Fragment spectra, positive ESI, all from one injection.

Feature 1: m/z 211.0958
95.082,11|105.034,64 = C7H5O+ benzoyl|109.100,12 = C8H13+|149.061,100 = C9H9O2+ (*CCOC(=O)c1ccccc1)|
150.058,21|175.116,7|193.102,8
Result: [M+H]+ of C11H14O4, probably 2-(2-Hydroxyethoxy)ethyl benzoate, O=C(OCCOCCO)c1ccccc1. This scan alone may not settle the call. Elutes at 85 s.
Candidates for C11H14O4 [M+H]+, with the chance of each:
- 71% 2-(2-Hydroxyethoxy)ethyl benzoate, O=C(OCCOCCO)c1ccccc1
- 29% something else

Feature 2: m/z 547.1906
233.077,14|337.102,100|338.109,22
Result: Formula candidates: C26H31N2O11+ (81% of fragment height). Elutes at 86 s.

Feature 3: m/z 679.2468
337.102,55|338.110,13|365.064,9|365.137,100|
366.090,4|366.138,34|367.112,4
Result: Tentative composition C35H35N8O5S+. This scan alone may not settle the call. Elutes at 87 s.
Candidates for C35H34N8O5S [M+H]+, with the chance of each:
- 16% [C-]#[N+]C(=Cc1cc2c(s1)-c1ccc(N(C)CCOC(=O)NCc3ccc(COc4nc(N)nc5nc[nH]c45)cc3)cc1C2(C)C)C(=O)OC
- 7% COC(=O)C(C#N)=Cc1cc2c(s1)-c1ccc(N(C)CCOC(=O)NCc3ccc(COc4nc(N)nc5nc[nH]c45)cc3)cc1C2(C)C
- 77% something else

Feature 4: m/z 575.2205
233.082,9 = C13H13O4+|261.117,24|337.104,67|338.104,24|
339.106,8|365.071,12|365.136,100|366.138,28|
367.117,5|367.155,6
Result: C31H36NaO9+; most likely C31H36O9 as [M+Na]+. No structure assigned. This scan alone may not settle the call. Elutes at 84 s.

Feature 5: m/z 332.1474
149.061,100 = C9H9O2+|150.016,10|150.044,12|312.058,6|
315.122,7 = C18H19O5+ (NH3 lost)
Result: Tentative composition C18H22NO5+. Elutes at 88 s.

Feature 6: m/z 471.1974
163.075,10 = C10H11O2+|224.996,5|233.066,34|234.050,5|
259.123,12|261.108,100 = C13H18NaO4+|262.121,7|302.983,8|
322.220,6|337.116,5
Result: C24H32NaO8+; most likely C24H32O8 as [M+Na]+. No structure assigned. This scan alone may not settle the call. Elutes at 101 s.

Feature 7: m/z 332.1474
105.036,16|149.035,23|149.059,100 = C9H9O2+|150.065,7|
150.105,7|151.095,7 = C6H15O4+|285.062,5|315.047,9|
315.130,8
Result: The ion is C18H22NO5+. This scan alone may not settle the call. Elutes at 92 s.
Candidates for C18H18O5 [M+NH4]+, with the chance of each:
- 30% Diethylene glycol dibenzoate, O=C(OCCOCCOC(=O)c1ccccc1)c1ccccc1
- 70% something else

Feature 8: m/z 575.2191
233.068,13 = C9H13O7+|261.106,30|337.047,13|337.103,100 = C18H18NaO5+|
338.086,17|338.111,20|365.138,83|366.108,6|
366.139,21|367.141,7
Result: C31H36NaO9+; most likely C31H36O9 as [M+Na]+. No structure assigned. Elutes at 86 s.

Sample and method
Acquired on: maXis
Study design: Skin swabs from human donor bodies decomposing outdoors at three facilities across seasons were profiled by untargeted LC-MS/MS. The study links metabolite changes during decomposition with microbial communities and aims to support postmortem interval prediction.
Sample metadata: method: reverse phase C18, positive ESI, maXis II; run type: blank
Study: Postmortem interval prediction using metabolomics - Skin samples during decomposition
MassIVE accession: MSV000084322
